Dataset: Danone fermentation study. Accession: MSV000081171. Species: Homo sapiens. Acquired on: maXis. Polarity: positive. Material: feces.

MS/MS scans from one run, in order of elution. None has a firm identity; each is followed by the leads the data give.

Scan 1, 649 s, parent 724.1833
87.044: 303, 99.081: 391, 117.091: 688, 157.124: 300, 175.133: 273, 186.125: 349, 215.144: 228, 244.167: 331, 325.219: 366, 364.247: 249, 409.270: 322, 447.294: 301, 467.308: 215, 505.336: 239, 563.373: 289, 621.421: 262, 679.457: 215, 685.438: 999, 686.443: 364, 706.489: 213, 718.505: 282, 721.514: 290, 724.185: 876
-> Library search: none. No formula scored well. Fragments with one fitting formula: 99.081 C6H11O+, 87.044 C4H7O2+.

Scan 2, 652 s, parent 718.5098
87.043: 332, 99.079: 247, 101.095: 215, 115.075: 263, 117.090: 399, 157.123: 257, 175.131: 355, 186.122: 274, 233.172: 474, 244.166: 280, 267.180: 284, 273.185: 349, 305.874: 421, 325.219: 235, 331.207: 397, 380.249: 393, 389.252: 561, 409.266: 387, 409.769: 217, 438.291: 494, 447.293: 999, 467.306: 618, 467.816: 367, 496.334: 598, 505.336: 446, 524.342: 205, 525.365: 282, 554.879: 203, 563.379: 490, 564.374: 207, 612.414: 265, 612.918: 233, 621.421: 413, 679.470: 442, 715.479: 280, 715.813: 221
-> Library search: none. No formula scored well. Fragments with one fitting formula: 157.123 C9H17O2+, 87.043 C4H7O2+.

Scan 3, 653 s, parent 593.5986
101.074: 21, 115.114: 28, 128.953: 26, 226.954: 44, 269.058: 34, 269.248: 20, 282.278: 22, 283.109: 20, 288.933: 23, 294.052: 31, 299.272: 24, 301.075: 23, 309.213: 24, 309.329: 105, 310.311: 999 C20H40NO+, 311.316: 213, 327.337: 204 C20H43N2O+, 328.340: 65, 337.107: 49, 366.134: 23, 574.990: 23, 576.276: 40, 578.638: 31, 589.889: 20, 590.066: 22, 590.397: 55, 590.554: 27, 591.075: 28, 591.315: 22, 591.362: 41, 591.409: 25, 591.468: 20, 591.529: 32, 593.598: 403 C38H77N2O2+ precursor
-> [M+H]+ of C38H76N2O2; a weak lead is CCCCCCCCCCCCCCCCCC(=O)NCCNC(=O)CCCCCCCCCCCCCCCCC or something close to it. This scan alone may not settle the call.
Chance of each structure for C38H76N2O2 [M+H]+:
  0.62 CCCCCCCCCCCCCCCCCC(=O)NCCNC(=O)CCCCCCCCCCCCCCCCC
  0.04 CC(C)CCCCCCCCCCCCCCC(=O)NCCNC(=O)CCCCCCCCCCCCCCC(C)C
  0.34 none of these

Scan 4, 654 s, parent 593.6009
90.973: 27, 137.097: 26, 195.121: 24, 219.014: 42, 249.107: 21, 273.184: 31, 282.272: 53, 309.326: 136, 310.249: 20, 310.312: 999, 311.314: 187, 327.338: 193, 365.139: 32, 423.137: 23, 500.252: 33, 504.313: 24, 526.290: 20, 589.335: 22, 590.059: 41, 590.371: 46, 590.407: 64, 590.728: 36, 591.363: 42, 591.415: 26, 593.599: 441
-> Ion formula C38H77N2O2+; adduct and structure open. This scan alone may not settle the call.

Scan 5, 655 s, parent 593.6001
93.060: 20, 162.996: 32, 165.120: 22, 178.092: 26, 207.181: 20, 283.281: 36, 291.190: 22, 309.326: 214 C20H41N2+, 310.311: 999 C20H40NO+, 311.271: 39, 311.316: 213, 327.335: 138, 328.345: 45, 329.346: 36, 338.355: 25, 456.348: 25, 552.102: 22, 556.355: 24, 557.353: 29, 590.377: 26, 590.740: 33, 590.958: 23, 591.070: 21, 591.373: 22, 591.419: 51, 593.603: 398 C38H77N2O2+ precursor
-> [M+H]+ of C38H76N2O2; a weak lead is CCCCCCCCCCCCCCCCCC(=O)NCCNC(=O)CCCCCCCCCCCCCCCCC or something close to it. This scan alone may not settle the call.
Chance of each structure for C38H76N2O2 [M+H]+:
  0.62 CCCCCCCCCCCCCCCCCC(=O)NCCNC(=O)CCCCCCCCCCCCCCCCC
  0.05 CC(C)CCCCCCCCCCCCCCC(=O)NCCNC(=O)CCCCCCCCCCCCCCC(C)C
  0.33 none of these

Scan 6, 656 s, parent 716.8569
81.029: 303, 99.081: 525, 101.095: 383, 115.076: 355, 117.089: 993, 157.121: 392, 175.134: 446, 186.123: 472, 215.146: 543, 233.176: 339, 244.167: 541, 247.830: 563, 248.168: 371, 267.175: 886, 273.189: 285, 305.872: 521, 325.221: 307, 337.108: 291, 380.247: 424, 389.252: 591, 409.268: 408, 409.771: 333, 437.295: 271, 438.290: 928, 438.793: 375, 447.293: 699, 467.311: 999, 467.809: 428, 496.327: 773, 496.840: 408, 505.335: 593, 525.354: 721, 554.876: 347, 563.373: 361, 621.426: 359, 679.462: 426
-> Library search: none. No formula scored well. Fragments with one fitting formula: 115.076 C6H11O2+, 99.081 C6H11O+.

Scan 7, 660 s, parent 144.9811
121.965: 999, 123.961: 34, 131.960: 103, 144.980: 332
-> Likely inorganic or metal-containing ion.

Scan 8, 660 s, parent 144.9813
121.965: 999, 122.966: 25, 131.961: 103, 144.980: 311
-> Likely inorganic or metal-containing ion.

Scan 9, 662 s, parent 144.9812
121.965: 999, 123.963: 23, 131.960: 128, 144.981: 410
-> Likely inorganic or metal-containing ion.

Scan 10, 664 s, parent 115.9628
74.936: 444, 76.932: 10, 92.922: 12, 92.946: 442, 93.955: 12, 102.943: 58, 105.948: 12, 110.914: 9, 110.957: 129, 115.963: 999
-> Likely inorganic or metal-containing ion. This scan alone may not settle the call.

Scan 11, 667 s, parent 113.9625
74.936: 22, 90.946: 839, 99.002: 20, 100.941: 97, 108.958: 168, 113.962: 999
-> Likely inorganic or metal-containing ion.

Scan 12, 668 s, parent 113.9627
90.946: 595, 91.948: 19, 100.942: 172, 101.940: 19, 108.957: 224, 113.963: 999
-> Likely inorganic or metal-containing ion.

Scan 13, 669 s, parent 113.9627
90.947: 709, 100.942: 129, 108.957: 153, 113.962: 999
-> Likely inorganic or metal-containing ion.

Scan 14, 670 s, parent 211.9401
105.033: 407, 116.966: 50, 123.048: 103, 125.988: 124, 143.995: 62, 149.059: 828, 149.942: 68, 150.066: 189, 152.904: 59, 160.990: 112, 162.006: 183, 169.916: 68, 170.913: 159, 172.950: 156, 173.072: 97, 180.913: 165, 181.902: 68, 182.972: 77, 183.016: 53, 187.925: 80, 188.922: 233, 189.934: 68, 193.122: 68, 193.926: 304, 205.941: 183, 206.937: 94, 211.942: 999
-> Best ion formula, uncertain: C3H3NO6PS+. This scan alone may not settle the call. Much of the strong signal is not assigned to this ion.

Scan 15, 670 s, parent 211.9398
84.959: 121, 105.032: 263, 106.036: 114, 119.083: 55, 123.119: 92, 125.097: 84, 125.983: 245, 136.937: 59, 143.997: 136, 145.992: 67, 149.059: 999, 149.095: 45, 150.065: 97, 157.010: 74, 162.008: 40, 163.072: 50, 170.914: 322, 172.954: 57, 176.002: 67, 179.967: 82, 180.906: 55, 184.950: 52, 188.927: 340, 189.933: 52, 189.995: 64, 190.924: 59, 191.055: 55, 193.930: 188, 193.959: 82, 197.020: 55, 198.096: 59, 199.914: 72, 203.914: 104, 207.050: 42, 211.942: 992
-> Best ion formula, uncertain: C3H3NO6PS+. This scan alone may not settle the call. Much of the strong signal is not assigned to this ion.

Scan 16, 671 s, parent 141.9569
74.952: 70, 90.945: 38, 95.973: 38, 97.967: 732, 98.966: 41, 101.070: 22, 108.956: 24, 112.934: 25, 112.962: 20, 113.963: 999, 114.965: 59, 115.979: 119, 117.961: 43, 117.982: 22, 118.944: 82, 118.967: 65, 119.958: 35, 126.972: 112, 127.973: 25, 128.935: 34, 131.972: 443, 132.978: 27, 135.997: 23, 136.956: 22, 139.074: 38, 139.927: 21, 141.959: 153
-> Likely inorganic or metal-containing ion.
